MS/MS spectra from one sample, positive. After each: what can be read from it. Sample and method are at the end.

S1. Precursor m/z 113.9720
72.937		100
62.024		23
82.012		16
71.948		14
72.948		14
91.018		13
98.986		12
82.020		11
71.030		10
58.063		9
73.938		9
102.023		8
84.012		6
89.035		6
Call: Likely inorganic or metal-containing ion. A better scan would help confirm this. Retention 0.4 min.

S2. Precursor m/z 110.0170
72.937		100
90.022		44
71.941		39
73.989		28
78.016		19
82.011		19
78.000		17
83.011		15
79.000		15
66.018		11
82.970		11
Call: Likely inorganic or metal-containing ion. A better scan would help confirm this. Retention 0.4 min.

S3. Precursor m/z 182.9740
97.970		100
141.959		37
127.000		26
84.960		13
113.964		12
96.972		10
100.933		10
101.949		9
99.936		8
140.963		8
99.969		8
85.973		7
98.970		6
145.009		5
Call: Likely inorganic or metal-containing ion. Retention 0.4 min.

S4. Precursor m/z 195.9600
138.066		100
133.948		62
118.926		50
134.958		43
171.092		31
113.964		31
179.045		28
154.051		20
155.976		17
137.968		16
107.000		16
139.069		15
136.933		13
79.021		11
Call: Reads as chromium adduct ion (CrCH8N2O4S+). Retention 0.7 min.

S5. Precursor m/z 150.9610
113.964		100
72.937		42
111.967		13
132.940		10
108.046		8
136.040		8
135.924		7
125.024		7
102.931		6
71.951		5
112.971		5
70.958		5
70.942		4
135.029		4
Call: Likely inorganic or metal-containing ion. Retention 0.8 min.

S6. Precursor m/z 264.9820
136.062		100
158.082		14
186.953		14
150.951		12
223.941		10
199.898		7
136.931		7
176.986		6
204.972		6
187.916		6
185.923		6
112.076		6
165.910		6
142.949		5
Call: Likely inorganic or metal-containing ion. A better scan would help confirm this. Retention 1.1 min.

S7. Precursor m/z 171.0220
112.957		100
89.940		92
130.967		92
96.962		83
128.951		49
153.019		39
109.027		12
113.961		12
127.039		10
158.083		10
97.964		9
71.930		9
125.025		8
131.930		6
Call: Likely inorganic or metal-containing ion. Retention 1.2 min.

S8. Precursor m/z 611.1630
287.055		100 "C15H11O6+"
305.066		81 "C15H13O7+"
443.097		77 "C22H19O10+ loss of C5H12O6"
425.087		71
307.081		67 "C15H15O7+"
127.040		67 "C6H7O3+"
139.040		64 "C7H7O3+"
317.067		53 "C16H13O7+"
275.055		47 "C14H11O6+"
263.056		41 "C13H11O6+"
179.034		28 "C9H7O4+"
299.054		25 "C16H11O6+"
444.103		21
426.092		19
Call: Tentative composition C27H31O16+. A better scan would help confirm this. Retention 1.6 min.

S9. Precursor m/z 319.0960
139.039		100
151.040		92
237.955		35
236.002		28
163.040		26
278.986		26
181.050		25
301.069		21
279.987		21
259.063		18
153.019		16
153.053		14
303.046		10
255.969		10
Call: Reads as calcium adduct ion (CaC17H20O2Na+). Retention 1.8 min.

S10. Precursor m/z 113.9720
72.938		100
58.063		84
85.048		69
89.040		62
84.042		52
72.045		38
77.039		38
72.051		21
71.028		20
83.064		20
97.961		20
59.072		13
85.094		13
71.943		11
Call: Likely inorganic or metal-containing ion. A better scan would help confirm this. Retention 2.1 min.

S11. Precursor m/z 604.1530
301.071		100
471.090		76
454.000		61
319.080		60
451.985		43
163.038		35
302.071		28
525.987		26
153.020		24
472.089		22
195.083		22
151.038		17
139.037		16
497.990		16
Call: Tentative composition C29H21F3N7O5+. Retention 2.2 min.

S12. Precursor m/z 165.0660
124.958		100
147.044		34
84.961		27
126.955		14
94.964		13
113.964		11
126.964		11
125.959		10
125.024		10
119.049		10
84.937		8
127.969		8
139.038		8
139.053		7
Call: Likely inorganic or metal-containing ion. A better scan would help confirm this. Retention 2.9 min.

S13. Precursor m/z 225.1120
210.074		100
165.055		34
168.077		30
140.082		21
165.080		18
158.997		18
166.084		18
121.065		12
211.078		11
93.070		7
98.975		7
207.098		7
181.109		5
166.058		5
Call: Tentative composition C12H17O4+. A better scan would help confirm this. Retention 3.1 min.

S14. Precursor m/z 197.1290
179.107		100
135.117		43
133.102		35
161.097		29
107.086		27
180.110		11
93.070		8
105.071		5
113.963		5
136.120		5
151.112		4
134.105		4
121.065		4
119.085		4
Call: Tentative composition C10H17N2O2+. Retention 3.3 min.

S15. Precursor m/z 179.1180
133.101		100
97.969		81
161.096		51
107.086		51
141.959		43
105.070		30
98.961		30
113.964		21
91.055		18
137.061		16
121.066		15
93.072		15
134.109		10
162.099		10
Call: Ion formula C10H15N2O+; adduct and structure open. Retention 3.3 min.

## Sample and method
Species: Camellia sinensis
Study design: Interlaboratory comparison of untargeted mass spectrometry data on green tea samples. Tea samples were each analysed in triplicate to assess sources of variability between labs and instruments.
Material: green tea
Data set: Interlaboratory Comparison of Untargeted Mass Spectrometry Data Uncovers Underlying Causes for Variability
Keywords: natural products, green tea, comparison
